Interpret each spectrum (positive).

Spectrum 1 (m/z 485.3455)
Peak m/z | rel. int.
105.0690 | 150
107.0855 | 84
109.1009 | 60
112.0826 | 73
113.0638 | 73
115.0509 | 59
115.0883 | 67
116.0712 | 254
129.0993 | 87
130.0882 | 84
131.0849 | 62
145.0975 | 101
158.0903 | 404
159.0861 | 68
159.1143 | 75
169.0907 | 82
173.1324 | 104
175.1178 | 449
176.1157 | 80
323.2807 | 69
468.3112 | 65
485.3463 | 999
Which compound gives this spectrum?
Low-mass fragments fit 173.1324 C13H17+, 131.0849 C10H11+, 109.1009 C8H13+, 107.0855 C8H11+, 105.0690 C8H9+. No confident formula. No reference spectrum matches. tR 5.5 min.

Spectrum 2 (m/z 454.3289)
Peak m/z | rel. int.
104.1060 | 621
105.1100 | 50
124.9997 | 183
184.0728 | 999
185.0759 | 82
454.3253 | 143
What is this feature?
Likely the lipid LPC O-14:0 (C22H48NO6P, [M+H]+). Estimated probability 0.78. tR 5.5 min.

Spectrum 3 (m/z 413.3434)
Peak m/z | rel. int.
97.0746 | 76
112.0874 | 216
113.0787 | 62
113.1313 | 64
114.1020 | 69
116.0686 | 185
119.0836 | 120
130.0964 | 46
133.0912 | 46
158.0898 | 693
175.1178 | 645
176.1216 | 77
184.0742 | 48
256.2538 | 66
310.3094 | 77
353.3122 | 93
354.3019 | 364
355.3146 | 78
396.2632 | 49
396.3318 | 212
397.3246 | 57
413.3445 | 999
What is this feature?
Low-mass fragments fit 130.0964 C5H12N3O+, 113.1313 C8H17+, 97.0746 C5H9N2+. No confident formula. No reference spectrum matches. tR 5.5 min.

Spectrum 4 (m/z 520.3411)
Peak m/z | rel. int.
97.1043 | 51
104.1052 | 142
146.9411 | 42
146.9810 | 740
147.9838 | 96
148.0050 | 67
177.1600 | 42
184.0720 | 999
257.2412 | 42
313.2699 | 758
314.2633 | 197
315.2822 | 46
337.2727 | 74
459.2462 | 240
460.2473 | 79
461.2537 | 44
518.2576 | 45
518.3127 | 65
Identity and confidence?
Tentative composition C26H51NO7P+. A better scan would help confirm this. tR 5.8 min.

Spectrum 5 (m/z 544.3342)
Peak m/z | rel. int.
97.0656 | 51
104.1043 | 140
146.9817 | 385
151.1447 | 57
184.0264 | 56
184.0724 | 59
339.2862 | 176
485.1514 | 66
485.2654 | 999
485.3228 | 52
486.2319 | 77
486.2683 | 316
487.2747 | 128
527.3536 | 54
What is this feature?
Composition C26H52NNaO7P+; not identified further. tR 6.0 min.

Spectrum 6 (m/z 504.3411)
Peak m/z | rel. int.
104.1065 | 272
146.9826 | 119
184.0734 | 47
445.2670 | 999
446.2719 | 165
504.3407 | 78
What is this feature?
Losses from the precursor: C3H9N to 445.2670. A weak lead: LPC O-16:0, C24H52NO6P, [M+Na]+. Estimated probability 0.60. tR 6.0 min.

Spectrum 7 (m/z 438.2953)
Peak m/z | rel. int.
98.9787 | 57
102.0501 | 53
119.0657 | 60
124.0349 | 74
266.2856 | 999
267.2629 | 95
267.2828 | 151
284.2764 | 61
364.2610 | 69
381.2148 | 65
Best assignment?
Composition C21H45NO6P+; not identified further. A better scan would help confirm this. tR 6.0 min.

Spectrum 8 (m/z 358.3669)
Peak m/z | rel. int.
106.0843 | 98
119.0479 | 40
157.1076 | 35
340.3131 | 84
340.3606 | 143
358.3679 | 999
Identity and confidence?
Composition C22H48NO2+; not identified further. tR 6.1 min.

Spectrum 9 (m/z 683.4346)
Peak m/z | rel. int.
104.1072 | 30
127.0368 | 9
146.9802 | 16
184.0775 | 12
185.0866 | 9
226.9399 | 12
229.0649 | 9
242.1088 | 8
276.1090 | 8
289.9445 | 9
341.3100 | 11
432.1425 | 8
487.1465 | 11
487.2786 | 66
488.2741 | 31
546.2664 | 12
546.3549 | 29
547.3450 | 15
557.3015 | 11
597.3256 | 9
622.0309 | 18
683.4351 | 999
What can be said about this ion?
Tentative composition C35H64NaO11+. This ion alone may not settle the call. tR 6.4 min.

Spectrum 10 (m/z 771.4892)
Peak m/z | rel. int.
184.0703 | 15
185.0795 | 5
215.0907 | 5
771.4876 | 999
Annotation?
Tentative composition C40H72N2O10P+. tR 6.4 min.

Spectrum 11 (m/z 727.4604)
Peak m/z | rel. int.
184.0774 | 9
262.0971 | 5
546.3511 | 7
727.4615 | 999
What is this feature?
Tentative composition C37H68NaO12+. This ion alone may not settle the call. Estimated probability 0.88. tR 6.5 min.

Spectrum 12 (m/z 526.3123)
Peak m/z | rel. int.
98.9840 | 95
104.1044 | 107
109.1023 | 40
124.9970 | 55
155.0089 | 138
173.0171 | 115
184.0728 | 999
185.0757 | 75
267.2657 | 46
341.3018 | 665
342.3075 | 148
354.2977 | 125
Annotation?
A weak lead: LPS 18:0, C24H48NO9P, [M+H]+. Estimated probability 0.57. tR 6.5 min.

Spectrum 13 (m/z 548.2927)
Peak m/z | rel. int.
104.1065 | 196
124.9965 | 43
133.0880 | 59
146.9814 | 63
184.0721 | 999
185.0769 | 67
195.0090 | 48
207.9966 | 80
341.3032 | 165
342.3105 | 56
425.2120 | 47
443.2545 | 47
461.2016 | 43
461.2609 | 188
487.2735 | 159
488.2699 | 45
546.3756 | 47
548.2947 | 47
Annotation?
Tentative composition C24H48NNaO9P+. Estimated probability 0.58. tR 6.6 min.

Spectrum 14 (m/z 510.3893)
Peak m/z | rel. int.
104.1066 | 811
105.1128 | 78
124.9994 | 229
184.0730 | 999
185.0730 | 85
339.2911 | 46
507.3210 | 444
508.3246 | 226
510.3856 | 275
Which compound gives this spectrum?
Likely formula C26H56NO6P ([M+H]+, ion C26H57NO6P+). Class: Glycerophospholipids. A better scan would help confirm this. Estimated probability 0.91. tR 6.6 min.

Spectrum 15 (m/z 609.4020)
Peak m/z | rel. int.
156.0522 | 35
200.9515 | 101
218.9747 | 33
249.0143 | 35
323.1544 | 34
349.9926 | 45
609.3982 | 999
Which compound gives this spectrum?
Tentative composition C34H57O9+. A better scan would help confirm this. tR 6.7 min.

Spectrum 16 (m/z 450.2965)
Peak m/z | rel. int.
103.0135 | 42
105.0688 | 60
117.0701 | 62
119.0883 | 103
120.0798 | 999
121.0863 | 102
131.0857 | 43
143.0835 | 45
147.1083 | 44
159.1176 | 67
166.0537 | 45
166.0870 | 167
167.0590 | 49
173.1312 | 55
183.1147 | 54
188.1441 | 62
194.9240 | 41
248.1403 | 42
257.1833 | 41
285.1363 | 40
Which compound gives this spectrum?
A weak lead: FA 20:5 amide of phenylalanine, C29H39NO3, [M+H]+. Estimated probability 0.60. tR 7.0 min.

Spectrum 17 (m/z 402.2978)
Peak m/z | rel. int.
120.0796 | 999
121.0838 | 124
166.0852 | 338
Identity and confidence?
A weak lead: FA 16:1 amide of phenylalanine, C25H39NO3, [M+H]+. Estimated probability 0.67. tR 7.1 min.

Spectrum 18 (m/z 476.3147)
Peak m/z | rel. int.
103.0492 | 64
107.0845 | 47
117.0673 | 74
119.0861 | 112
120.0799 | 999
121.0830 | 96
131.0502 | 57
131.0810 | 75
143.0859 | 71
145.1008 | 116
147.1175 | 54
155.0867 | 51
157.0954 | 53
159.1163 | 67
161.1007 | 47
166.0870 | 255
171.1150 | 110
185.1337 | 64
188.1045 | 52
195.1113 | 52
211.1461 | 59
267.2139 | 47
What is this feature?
A weak lead: FA 22:6 amide of phenylalanine, C31H41NO3, [M+H]+. A better scan would help confirm this. Estimated probability 0.66. tR 7.2 min.

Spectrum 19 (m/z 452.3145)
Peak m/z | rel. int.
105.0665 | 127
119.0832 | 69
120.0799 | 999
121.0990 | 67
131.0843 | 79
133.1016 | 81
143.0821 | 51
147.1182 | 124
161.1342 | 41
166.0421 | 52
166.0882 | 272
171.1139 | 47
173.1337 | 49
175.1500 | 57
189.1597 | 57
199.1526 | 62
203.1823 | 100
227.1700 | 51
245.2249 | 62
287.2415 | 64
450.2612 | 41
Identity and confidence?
A weak lead: FA 20:4 amide of phenylalanine, C29H41NO3, [M+H]+. A better scan would help confirm this. Estimated probability 0.61. tR 7.2 min.

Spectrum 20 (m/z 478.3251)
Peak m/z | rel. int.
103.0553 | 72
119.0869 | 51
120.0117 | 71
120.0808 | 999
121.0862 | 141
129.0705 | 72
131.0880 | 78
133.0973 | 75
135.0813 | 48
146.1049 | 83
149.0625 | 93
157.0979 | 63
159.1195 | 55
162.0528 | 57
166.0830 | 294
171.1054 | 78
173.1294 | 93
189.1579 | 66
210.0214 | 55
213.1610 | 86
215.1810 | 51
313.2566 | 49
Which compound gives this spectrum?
Tentative composition C26H44N3O5+. Estimated probability 0.56. tR 7.3 min.
Ranked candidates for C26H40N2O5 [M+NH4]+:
CCCCC=CCCCCCCCC(=O)NC(CO)C(=O)NC(Cc1ccccc1)C(=O)O (in silico) (0.11)
not listed (0.89)

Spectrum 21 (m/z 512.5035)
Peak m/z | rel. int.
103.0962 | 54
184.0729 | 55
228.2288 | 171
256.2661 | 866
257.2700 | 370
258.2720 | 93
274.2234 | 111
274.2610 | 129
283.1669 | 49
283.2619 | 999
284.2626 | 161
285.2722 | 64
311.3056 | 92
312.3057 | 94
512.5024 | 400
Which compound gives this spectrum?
Composition C32H66NO3+; not identified further. A better scan would help confirm this. tR 7.5 min.

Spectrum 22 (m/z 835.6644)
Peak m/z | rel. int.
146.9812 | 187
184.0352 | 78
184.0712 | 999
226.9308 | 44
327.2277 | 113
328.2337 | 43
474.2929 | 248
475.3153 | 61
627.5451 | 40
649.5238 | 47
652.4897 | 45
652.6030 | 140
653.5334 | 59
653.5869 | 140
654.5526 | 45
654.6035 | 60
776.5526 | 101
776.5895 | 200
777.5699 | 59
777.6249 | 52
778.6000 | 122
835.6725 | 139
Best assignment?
Losses from the precursor: C3H9N to 776.5895. Tentative composition C49H92N2O6P+. tR 7.6 min.

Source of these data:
Source given for the study: animalia
Acquired on: maXis
Preparation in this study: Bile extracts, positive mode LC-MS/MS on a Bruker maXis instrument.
Method: positive mode LC-MS/MS, maXis
Material: bile
Study: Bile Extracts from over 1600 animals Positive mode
Keywords: Bile Acids, Animals, Bile Salts
Repository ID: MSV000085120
